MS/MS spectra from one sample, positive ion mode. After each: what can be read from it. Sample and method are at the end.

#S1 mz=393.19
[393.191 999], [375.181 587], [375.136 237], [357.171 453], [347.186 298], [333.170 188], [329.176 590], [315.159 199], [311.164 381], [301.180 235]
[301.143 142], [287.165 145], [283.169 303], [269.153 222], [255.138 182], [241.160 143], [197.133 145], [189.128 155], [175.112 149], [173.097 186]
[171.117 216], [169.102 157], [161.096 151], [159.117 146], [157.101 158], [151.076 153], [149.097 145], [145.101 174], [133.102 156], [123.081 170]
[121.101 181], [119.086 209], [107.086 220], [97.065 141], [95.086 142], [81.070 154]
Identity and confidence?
Fragments with one fitting formula: 171.117 C13H15+, 169.102 C13H13+, 159.117 C12H15+, 151.076 C9H11O2+, 149.097 C10H13O+, 133.102 C10H13+, 123.081 C8H11O+, 121.101 C9H13+, 119.086 C9H11+, 107.086 C8H11+, 97.065 C6H9O+, 95.086 C7H11+, 81.070 C6H9+. No confident formula. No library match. Retention time: 6.8 min.

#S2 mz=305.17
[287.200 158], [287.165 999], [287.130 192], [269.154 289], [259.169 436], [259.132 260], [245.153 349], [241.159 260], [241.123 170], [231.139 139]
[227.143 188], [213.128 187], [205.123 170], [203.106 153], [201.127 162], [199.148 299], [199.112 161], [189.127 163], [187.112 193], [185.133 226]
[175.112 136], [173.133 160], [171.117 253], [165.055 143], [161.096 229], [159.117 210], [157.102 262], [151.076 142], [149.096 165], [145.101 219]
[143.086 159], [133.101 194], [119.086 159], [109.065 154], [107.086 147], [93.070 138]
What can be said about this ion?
Fragments with one fitting formula: 173.133 C13H17+, 171.117 C13H15+, 159.117 C12H15+, 149.096 C10H13O+, 143.086 C11H11+, 133.101 C10H13+, 119.086 C9H11+, 109.065 C7H9O+, 107.086 C8H11+, 93.070 C7H9+. No confident formula. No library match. Retention time: 6.7 min.

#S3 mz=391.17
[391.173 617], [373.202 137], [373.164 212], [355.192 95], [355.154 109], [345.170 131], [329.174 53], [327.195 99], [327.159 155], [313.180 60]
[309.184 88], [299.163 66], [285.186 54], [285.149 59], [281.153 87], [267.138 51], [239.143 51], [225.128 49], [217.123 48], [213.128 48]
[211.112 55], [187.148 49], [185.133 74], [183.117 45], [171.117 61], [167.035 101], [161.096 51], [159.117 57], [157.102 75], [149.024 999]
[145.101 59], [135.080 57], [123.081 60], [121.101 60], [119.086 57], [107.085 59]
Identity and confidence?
Likely calcium adduct ion: CaC16H33NO5S+. (p = 0.53). Retention time: 6.9 min.

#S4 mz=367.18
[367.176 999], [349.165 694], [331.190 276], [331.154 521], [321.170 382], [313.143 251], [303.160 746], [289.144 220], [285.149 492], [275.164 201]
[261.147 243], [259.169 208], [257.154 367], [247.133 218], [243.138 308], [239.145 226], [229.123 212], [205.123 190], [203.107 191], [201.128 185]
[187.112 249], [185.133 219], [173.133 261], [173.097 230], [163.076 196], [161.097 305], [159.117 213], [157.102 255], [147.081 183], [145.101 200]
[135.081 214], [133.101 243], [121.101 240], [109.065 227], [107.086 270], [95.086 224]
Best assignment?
Likely calcium adduct ion: CaC18H31O5+. (p = 0.54). Retention time: 6.6 min.

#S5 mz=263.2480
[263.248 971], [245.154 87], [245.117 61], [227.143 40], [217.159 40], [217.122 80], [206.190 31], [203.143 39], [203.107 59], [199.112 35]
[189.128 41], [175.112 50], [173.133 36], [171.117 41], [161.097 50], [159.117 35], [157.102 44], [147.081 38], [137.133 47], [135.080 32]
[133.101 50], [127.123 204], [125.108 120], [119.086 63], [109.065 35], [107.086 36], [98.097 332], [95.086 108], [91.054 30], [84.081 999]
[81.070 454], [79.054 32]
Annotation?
Fragments with one fitting formula: 127.123 C7H15N2+, 125.108 C7H13N2+, 119.086 C9H11+, 98.097 C6H12N+, 95.086 C7H11+, 84.081 C5H10N+, 81.070 C6H9+. Often a marker: 84.081 (lysine or pipecolate immonium); isomers are possible. No confident formula. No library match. Retention time: 6.6 min.

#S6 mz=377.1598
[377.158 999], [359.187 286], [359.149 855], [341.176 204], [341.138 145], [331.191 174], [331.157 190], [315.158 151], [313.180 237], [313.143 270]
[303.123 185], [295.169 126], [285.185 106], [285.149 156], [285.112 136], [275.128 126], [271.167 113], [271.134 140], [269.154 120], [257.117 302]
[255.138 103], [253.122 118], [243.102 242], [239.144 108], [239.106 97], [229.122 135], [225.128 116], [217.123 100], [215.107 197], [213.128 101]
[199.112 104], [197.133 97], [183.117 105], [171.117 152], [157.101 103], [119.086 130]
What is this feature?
Fragments with one fitting formula: 171.117 C13H15+, 119.086 C9H11+. No confident formula. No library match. Retention time: 6.8 min.

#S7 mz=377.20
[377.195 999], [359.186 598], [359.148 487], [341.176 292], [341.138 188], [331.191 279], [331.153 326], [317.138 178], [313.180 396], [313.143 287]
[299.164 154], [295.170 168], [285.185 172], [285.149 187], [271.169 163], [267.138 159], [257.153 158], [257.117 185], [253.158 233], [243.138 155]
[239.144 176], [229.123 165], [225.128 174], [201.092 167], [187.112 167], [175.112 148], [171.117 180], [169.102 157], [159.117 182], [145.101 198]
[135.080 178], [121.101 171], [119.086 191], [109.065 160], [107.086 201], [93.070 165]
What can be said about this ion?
Likely calcium adduct ion: CaC17H36NO3Cl+. (p = 0.52). Retention time: 6.9 min.

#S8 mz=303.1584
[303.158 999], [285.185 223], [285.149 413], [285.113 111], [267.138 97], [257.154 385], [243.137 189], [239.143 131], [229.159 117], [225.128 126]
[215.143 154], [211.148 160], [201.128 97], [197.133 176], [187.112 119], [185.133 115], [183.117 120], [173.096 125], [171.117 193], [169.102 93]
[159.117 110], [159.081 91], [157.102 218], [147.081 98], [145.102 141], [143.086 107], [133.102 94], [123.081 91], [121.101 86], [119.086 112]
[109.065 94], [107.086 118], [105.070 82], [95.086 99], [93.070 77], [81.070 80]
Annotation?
Fragments with one fitting formula: 171.117 C13H15+, 169.102 C13H13+, 159.117 C12H15+, 143.086 C11H11+, 133.102 C10H13+, 123.081 C8H11O+, 121.101 C9H13+, 119.086 C9H11+, 109.065 C7H9O+, 107.086 C8H11+, 105.070 C8H9+, 95.086 C7H11+, 93.070 C7H9+, 81.070 C6H9+. No confident formula. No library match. Retention time: 6.9 min.

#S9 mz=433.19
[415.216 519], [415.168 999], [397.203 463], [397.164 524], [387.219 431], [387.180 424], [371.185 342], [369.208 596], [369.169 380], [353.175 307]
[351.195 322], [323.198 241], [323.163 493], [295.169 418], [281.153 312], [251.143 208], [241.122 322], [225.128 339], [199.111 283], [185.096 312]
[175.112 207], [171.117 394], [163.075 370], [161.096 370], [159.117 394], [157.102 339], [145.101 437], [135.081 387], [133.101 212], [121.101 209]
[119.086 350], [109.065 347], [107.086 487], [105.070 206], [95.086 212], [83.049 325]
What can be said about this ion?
Fragments with one fitting formula: 171.117 C13H15+, 159.117 C12H15+, 135.081 C9H11O+, 133.101 C10H13+, 121.101 C9H13+, 119.086 C9H11+, 109.065 C7H9O+, 107.086 C8H11+, 105.070 C8H9+, 95.086 C7H11+, 83.049 C5H7O+. No confident formula. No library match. Retention time: 6.8 min.

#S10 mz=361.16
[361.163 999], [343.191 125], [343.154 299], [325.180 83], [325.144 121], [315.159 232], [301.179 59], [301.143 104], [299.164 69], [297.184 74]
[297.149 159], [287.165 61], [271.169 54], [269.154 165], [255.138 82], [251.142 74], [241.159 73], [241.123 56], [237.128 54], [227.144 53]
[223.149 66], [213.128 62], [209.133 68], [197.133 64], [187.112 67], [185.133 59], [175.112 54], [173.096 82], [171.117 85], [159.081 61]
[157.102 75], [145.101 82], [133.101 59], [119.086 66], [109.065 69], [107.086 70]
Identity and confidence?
Fragments with one fitting formula: 171.117 C13H15+, 133.101 C10H13+, 119.086 C9H11+, 109.065 C7H9O+, 107.086 C8H11+. No confident formula. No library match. Retention time: 6.6 min.

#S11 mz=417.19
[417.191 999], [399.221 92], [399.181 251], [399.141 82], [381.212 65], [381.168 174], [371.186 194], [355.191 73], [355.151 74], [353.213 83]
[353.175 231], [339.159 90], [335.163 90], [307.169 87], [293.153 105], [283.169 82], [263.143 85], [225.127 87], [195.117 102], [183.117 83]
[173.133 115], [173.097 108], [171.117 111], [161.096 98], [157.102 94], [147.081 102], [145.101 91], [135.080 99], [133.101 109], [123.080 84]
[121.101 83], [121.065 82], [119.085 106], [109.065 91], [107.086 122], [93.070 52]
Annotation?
Fragments with one fitting formula: 173.133 C13H17+, 171.117 C13H15+, 135.080 C9H11O+, 133.101 C10H13+, 123.080 C8H11O+, 121.101 C9H13+, 121.065 C8H9O+, 119.085 C9H11+, 109.065 C7H9O+, 107.086 C8H11+, 93.070 C7H9+. No confident formula. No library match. Retention time: 6.6 min.

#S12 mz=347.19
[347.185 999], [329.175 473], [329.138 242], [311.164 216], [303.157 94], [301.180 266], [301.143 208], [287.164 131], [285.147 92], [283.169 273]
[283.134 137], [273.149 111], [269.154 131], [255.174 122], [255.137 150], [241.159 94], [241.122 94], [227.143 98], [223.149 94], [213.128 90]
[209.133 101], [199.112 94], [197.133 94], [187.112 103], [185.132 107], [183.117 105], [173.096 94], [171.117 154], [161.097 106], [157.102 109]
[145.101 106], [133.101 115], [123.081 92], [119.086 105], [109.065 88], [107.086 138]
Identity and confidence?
Fragments with one fitting formula: 171.117 C13H15+, 133.101 C10H13+, 123.081 C8H11O+, 119.086 C9H11+, 109.065 C7H9O+, 107.086 C8H11+. No confident formula. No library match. Retention time: 6.7 min.

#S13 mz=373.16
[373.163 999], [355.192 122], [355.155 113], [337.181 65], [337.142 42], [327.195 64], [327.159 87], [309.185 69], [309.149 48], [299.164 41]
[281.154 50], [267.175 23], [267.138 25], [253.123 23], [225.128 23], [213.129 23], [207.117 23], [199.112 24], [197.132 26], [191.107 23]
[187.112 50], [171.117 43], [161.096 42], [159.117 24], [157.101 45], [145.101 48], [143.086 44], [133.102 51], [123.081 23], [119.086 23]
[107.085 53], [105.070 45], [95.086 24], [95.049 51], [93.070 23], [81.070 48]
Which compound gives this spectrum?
Fragments with one fitting formula: 171.117 C13H15+, 159.117 C12H15+, 143.086 C11H11+, 133.102 C10H13+, 123.081 C8H11O+, 119.086 C9H11+, 107.085 C8H11+, 105.070 C8H9+, 95.086 C7H11+, 95.049 C6H7O+, 93.070 C7H9+, 81.070 C6H9+. No confident formula. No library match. Retention time: 6.8 min.

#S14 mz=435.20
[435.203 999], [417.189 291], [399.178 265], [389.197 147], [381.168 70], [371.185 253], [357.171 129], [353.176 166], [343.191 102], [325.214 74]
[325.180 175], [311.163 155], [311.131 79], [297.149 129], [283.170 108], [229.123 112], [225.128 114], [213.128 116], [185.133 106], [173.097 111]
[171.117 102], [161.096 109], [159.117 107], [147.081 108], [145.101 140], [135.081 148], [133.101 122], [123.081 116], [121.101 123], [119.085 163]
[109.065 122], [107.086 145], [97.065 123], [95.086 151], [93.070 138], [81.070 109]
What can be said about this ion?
Fragments with one fitting formula: 171.117 C13H15+, 159.117 C12H15+, 135.081 C9H11O+, 133.101 C10H13+, 123.081 C8H11O+, 121.101 C9H13+, 119.085 C9H11+, 109.065 C7H9O+, 107.086 C8H11+, 97.065 C6H9O+, 95.086 C7H11+, 93.070 C7H9+, 81.070 C6H9+. No confident formula. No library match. Retention time: 6.9 min.

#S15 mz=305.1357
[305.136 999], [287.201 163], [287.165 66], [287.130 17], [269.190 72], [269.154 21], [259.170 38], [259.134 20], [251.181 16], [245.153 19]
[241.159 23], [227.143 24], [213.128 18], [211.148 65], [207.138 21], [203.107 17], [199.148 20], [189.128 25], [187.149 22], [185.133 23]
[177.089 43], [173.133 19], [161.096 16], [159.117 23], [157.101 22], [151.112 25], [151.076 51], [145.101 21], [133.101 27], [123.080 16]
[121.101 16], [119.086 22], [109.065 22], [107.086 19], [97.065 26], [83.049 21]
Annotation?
Fragments with one fitting formula: 173.133 C13H17+, 159.117 C12H15+, 151.112 C10H15O+, 151.076 C9H11O2+, 133.101 C10H13+, 123.080 C8H11O+, 121.101 C9H13+, 119.086 C9H11+, 109.065 C7H9O+, 107.086 C8H11+, 97.065 C6H9O+, 83.049 C5H7O+. No confident formula. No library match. Retention time: 6.7 min.

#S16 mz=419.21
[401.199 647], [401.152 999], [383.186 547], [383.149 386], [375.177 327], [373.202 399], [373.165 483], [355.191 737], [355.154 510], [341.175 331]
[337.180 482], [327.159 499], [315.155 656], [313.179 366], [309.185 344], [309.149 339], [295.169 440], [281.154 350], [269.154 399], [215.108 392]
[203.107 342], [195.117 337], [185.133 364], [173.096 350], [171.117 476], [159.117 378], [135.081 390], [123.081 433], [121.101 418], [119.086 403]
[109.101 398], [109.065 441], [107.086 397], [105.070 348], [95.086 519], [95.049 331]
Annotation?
Fragments with one fitting formula: 171.117 C13H15+, 159.117 C12H15+, 135.081 C9H11O+, 123.081 C8H11O+, 121.101 C9H13+, 119.086 C9H11+, 109.101 C8H13+, 109.065 C7H9O+, 107.086 C8H11+, 105.070 C8H9+, 95.086 C7H11+, 95.049 C6H7O+. No confident formula. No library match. Retention time: 6.8 min.

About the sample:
Source given for the study: environmental samples
Acquired on: Q Exactive
Preparation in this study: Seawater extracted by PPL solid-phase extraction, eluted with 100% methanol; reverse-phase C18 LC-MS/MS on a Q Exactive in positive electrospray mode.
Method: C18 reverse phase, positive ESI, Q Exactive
Latitude and longitude as deposited: 34.85 N, 121.51 W
Extract: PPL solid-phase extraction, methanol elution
Material: seawater dissolved organic matter
Title: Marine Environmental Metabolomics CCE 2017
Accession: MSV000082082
